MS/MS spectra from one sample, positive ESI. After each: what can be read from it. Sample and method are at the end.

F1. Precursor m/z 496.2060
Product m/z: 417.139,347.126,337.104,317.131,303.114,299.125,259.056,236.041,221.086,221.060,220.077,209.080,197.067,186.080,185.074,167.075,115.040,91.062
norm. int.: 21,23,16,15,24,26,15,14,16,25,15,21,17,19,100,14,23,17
Tentative composition C20H34NO13+. A better scan would help confirm this. (p = 0.69). tR 2.1 min.
Peak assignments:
417.139 C18H25O11+ loss of C2H9NO2
299.125 C18H19O4+
236.041 C7H10NO8+
221.060 C15H9O2+
220.077 C15H10NO+
209.080 C11H13O4+
197.067 C6H13O7+
115.040 C5H7O3+

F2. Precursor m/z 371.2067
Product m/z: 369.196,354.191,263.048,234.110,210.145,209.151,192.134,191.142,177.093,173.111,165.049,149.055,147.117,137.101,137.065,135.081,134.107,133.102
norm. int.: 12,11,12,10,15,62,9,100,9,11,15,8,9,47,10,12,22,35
Tentative composition C19H31O7+. Much of the strong signal is not assigned to this ion. tR 3.0 min.

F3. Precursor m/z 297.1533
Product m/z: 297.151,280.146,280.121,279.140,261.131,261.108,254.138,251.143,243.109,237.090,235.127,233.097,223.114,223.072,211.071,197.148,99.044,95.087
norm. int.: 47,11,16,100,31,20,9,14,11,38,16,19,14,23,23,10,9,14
Precursor loses 2 H2O to 261.131. Low-mass fragments fit 95.087 C7H11+. tR 3.2 min.

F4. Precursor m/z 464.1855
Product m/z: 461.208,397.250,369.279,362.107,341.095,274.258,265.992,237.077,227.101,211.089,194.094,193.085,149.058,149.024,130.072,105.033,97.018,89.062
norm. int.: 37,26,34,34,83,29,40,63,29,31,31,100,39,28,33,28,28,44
Tentative composition C23H30NO9+. A better scan would help confirm this. (p = 0.74). tR 4.6 min.
Peak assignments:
237.077 C12H13O5+
193.085 C11H13O3+
149.058 C9H9O2+
149.024 C8H5O3+
105.033 C7H5O+

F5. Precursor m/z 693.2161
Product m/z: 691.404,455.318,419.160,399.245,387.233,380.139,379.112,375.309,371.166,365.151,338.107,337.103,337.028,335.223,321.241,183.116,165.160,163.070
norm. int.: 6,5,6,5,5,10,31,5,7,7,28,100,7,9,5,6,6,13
Tentative formulas, best first: C28H41N2O16S+ (89% of fragment height). tR 6.0 min.

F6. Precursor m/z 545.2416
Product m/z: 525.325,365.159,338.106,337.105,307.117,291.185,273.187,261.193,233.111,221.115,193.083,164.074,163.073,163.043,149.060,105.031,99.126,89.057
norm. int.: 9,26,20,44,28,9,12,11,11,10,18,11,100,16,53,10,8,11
Tentative composition C29H37O10+. This ion alone may not settle the call. tR 6.4 min.

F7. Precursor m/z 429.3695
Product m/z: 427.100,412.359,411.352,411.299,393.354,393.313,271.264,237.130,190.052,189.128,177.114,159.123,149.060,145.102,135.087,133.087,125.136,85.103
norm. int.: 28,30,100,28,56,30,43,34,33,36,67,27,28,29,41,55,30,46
Low-mass fragments fit 145.102 C11H13+. tR 6.5 min.

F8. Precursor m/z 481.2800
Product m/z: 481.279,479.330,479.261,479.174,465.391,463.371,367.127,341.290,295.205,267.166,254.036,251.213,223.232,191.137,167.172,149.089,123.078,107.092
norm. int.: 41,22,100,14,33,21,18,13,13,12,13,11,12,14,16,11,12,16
Tentative composition C24H42NaO8+. This ion alone may not settle the call. Much of the strong signal is not assigned to this ion. tR 7.5 min.

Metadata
Organism or sample type: Homo sapiens
Acquired on: maXis
This injection: clinical group: deceased; treatment: decomposition of donor body outdoors; material: skin swab; extract: 80% methanol; method: reverse phase C18, positive ESI, maXis II
Project: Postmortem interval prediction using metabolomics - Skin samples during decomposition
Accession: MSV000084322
